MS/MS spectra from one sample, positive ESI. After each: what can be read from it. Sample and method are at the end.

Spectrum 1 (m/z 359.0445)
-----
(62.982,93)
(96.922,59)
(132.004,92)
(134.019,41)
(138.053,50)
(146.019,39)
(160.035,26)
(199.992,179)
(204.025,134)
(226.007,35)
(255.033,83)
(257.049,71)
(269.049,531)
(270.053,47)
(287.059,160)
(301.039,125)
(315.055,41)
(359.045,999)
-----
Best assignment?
Formula candidates: C15H11N4O5S+, score 0.33. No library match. RT = 0.3 min

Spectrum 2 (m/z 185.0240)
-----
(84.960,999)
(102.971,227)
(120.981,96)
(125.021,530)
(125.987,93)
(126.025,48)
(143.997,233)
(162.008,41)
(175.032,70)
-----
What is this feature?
Likely calcium adduct ion: CaC5H9N2O3+. This scan alone may not settle the call. RT = 0.2 min

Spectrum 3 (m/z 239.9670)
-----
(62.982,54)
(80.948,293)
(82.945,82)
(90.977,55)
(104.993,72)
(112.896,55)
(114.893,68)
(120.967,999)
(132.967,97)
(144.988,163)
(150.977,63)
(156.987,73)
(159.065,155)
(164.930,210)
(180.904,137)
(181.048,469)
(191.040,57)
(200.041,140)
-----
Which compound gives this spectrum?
Likely inorganic or metal-containing ion. RT = 0.2 min

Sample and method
Organism or sample type: Mus musculus
Mass spectrometer: Q Exactive
Preparation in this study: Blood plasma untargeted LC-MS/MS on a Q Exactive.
This injection: time: 10 weeks; material: blood plasma
Study: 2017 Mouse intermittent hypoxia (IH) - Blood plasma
Keywords: intermittent hypoxia, Blood plasma
MassIVE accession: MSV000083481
